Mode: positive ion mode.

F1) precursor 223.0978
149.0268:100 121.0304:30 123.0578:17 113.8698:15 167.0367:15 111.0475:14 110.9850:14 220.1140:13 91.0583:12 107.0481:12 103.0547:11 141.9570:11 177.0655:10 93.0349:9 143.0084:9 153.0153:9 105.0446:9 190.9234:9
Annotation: Ion C12H15O4+, likely [M+H]+ of C12H14O4; structure open. Some main peaks are unassigned, so the spectrum may be mixed. Retention time: 0.5 min.

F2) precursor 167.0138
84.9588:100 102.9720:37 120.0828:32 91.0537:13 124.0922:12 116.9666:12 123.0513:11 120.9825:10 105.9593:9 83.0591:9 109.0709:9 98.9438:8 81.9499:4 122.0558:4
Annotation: Likely calcium adduct ion: CaC5H7N2O2+. Retention time: 0.8 min.

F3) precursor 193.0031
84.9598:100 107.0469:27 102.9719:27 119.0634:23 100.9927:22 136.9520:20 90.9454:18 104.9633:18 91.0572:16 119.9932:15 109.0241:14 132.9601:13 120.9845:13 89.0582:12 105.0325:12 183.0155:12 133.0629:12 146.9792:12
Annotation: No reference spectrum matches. No confident formula. Retention time: 1.5 min.

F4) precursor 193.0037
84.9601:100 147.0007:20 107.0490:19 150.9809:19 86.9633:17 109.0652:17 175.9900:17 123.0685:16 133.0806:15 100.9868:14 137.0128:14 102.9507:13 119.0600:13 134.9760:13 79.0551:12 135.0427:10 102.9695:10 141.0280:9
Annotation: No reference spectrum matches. No confident formula. Retention time: 2.0 min.

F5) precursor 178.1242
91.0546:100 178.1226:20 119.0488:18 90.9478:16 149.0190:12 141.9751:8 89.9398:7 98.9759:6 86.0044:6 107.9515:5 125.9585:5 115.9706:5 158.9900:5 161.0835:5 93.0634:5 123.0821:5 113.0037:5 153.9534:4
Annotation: The ion is C11H16NO+. A better scan would help confirm this. Retention time: 2.3 min.
Candidates for C11H16NO [M]+, with the chance of each: (2-formylphenyl)methyl-trimethylazanium, C[N+](C)(C)Cc1ccccc1C=O: 34% | (4-formylphenyl)methyl-trimethylazanium, C[N+](C)(C)Cc1ccc(C=O)cc1: 22% | trimethyl-(2-oxo-1-phenylethyl)azanium, C[N+](C)(C)C(C=O)c1ccccc1: 5% | trimethyl(phenacyl)azanium, C[N+](C)(C)CC(=O)c1ccccc1: 4% | not listed: 35%
Peak assignments: m/z 178.1226 C11H16NO+ (precursor) | m/z 123.0821 C8H11O+ (loss of C3H5N) | m/z 119.0488 C8H7O+ (loss of C3H9N) | m/z 91.0546 C7H7+ (loss of C4H9NO)

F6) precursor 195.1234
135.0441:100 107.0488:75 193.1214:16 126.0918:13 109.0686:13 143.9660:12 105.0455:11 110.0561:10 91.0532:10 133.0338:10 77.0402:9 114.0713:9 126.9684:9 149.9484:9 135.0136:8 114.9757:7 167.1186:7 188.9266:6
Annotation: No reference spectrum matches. Ranked ion formulas (unconfirmed): C9H15N4O+ (score 0.10, explains 47%). Retention time: 2.4 min.

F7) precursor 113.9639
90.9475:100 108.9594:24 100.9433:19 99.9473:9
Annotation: Likely iron adduct ion: FeC2H4NO+. Retention time: 2.6 min.

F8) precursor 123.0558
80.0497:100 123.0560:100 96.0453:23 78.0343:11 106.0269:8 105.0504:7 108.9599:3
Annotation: [M+H]+ of C6H6N2O, probably Nicotinamide, NC(=O)c1cccnc1. Retention time: 3.1 min.
Candidates for C6H6N2O [M+H]+, with the chance of each: Nicotinamide, NC(=O)c1cccnc1: 88% | not listed: 12%
Peak assignments: m/z 123.0560 C6H7N2O+ (precursor) | m/z 96.0453 C5H6NO+ (loss of HCN) | m/z 80.0497 C5H6N+ (loss of HNCO) | m/z 78.0343 C5H4N+ (loss of CH3NO)

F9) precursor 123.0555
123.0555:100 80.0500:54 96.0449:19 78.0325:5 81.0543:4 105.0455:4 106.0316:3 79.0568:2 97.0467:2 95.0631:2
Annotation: [M+H]+ of C6H6N2O, probably Nicotinamide, NC(=O)c1cccnc1. Retention time: 3.7 min.
Candidates for C6H6N2O [M+H]+, with the chance of each: Nicotinamide, NC(=O)c1cccnc1: 90% | not listed: 10%
Peak assignments: m/z 123.0555 C6H7N2O+ (precursor) | m/z 105.0455 C6H5N2+ (loss of H2O) | m/z 96.0449 C5H6NO+ (loss of HCN) | m/z 80.0500 C5H6N+ (loss of HNCO) | m/z 78.0325 C5H4N+ (loss of CH3NO)

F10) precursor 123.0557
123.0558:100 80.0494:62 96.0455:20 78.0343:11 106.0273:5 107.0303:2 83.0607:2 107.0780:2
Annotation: [M+H]+ of C6H6N2O, probably Nicotinamide, NC(=O)c1cccnc1. Retention time: 4.1 min.
Candidates for C6H6N2O [M+H]+, with the chance of each: Nicotinamide, NC(=O)c1cccnc1: 90% | not listed: 10%
Peak assignments: m/z 123.0558 C6H7N2O+ (precursor) | m/z 106.0273 C6H4NO+ (loss of NH3) | m/z 96.0455 C5H6NO+ (loss of HCN) | m/z 80.0494 C5H6N+ (loss of HNCO) | m/z 78.0343 C5H4N+ (loss of CH3NO)

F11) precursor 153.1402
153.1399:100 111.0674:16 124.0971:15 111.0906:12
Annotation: The ion is C9H17N2+. A better scan would help confirm this. Retention time: 4.6 min.

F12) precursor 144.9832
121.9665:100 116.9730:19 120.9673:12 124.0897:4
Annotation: Best ion formula, uncertain: C5H2N2NaS+. Some main peaks are unassigned, so the spectrum may be mixed. Retention time: 4.8 min.

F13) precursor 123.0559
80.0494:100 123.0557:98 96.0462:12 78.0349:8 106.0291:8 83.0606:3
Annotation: [M+H]+ of C6H6N2O, probably Nicotinamide, NC(=O)c1cccnc1. Retention time: 4.9 min.
Candidates for C6H6N2O [M+H]+, with the chance of each: Nicotinamide, NC(=O)c1cccnc1: 89% | not listed: 11%
Peak assignments: m/z 123.0557 C6H7N2O+ (precursor) | m/z 106.0291 C6H4NO+ (loss of NH3) | m/z 80.0494 C5H6N+ (loss of HNCO) | m/z 78.0349 C5H4N+ (loss of CH3NO)

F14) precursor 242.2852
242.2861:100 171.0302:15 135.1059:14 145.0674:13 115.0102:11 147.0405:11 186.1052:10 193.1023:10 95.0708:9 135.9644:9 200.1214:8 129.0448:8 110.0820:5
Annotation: Best ion formula, uncertain: C16H36N+. A better scan would help confirm this. Retention time: 5.0 min.

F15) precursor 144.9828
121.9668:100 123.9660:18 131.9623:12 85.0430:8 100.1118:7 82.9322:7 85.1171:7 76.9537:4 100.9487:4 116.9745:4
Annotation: Best ion formula, uncertain: C5H2N2NaS+. Some main peaks are unassigned, so the spectrum may be mixed. Retention time: 5.3 min.

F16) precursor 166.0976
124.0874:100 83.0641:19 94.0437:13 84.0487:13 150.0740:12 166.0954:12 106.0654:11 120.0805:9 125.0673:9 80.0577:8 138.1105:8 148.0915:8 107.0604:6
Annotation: Ion C8H12N3O+, likely [M+H]+ of C8H11N3O; structure open. Retention time: 5.4 min.
Candidates for C8H11N3O [M+H]+, with the chance of each: CC(=O)Nc1ccc(C)c(N)n1 (in silico): 7% | CC(=O)Nc1nc(N)ccc1C (in silico): 5% | CC(=O)Nc1cc(C)cc(N)n1 (in silico): 3% | not listed: 85%
Peak assignments: m/z 124.0874 C6H10N3+ (loss of C2H2O) | m/z 107.0604 C6H7N2+ (loss of C2H5NO) | m/z 106.0654 C7H8N+ (loss of CH4N2O)

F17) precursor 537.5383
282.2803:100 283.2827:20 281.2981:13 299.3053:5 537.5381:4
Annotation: [M+H]+ of C34H68N2O2; a weak lead is N-[2-(hexadecanoylamino)ethyl]hexadecanamide, CCCCCCCCCCCCCCCC(=O)NCCNC(=O)CCCCCCCCCCCCCCC or something close to it. Likely class: Fatty Acyls. Retention time: 5.5 min.
Candidates for C34H68N2O2 [M+H]+, with the chance of each: N-[2-(hexadecanoylamino)ethyl]hexadecanamide, CCCCCCCCCCCCCCCC(=O)NCCNC(=O)CCCCCCCCCCCCCCC: 67% | not listed: 33%
Peak assignments: m/z 537.5381 C34H69N2O2+ (precursor) | m/z 299.3053 C18H39N2O+ | m/z 282.2803 C18H36NO+ | m/z 281.2981 C18H37N2+

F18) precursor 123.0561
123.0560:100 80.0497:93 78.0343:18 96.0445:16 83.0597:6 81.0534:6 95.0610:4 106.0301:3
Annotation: [M+H]+ of C6H6N2O, probably Nicotinamide, NC(=O)c1cccnc1. Retention time: 5.6 min.
Candidates for C6H6N2O [M+H]+, with the chance of each: Nicotinamide, NC(=O)c1cccnc1: 90% | not listed: 10%
Peak assignments: m/z 123.0560 C6H7N2O+ (precursor) | m/z 96.0445 C5H6NO+ (loss of HCN) | m/z 80.0497 C5H6N+ (loss of HNCO) | m/z 78.0343 C5H4N+ (loss of CH3NO)

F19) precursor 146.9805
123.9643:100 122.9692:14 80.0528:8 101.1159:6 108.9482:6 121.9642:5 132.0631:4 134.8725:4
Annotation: Likely inorganic or metal-containing ion. Retention time: 5.8 min.

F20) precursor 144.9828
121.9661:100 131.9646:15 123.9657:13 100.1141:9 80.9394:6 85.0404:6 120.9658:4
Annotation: Likely inorganic or metal-containing ion. Retention time: 5.9 min.

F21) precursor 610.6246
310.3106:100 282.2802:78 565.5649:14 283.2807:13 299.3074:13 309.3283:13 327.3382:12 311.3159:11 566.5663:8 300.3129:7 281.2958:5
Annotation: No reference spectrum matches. Ranked ion formulas (unconfirmed): C38H80N3O2+ (score 0.30, explains 83%). Losses from the precursor: C2H7N to 565.5649. Retention time: 5.9 min.

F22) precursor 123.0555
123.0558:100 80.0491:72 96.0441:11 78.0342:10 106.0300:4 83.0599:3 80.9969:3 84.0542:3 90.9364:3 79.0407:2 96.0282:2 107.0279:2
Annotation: [M+H]+ of C6H6N2O, probably Nicotinamide, NC(=O)c1cccnc1. Likely class: Pyridines and derivatives. Retention time: 5.9 min.
Candidates for C6H6N2O [M+H]+, with the chance of each: Nicotinamide, NC(=O)c1cccnc1: 88% | not listed: 12%
Peak assignments: m/z 123.0558 C6H7N2O+ (precursor) | m/z 106.0300 C6H4NO+ (loss of NH3) | m/z 96.0441 C5H6NO+ (loss of HCN) | m/z 80.0491 C5H6N+ (loss of HNCO) | m/z 78.0342 C5H4N+ (loss of CH3NO)

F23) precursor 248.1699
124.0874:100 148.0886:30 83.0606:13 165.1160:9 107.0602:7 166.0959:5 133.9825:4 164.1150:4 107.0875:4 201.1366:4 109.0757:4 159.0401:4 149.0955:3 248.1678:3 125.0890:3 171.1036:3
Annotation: The ion is C12H19N6+. The selected precursor is its M+1 isotope peak. Retention time: 6.0 min.

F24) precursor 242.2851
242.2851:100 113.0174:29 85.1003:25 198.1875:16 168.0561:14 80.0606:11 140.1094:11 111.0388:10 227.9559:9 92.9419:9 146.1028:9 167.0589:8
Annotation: Best ion formula, uncertain: C16H36N+. Retention time: 6.1 min.

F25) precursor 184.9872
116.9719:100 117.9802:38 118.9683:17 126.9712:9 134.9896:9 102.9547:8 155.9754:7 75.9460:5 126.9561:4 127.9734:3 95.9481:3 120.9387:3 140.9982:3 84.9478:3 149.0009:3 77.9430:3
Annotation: Likely inorganic or metal-containing ion. Retention time: 6.2 min.

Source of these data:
Species: Mus musculus
MS platform: maXis
Material: heart tissue
Health: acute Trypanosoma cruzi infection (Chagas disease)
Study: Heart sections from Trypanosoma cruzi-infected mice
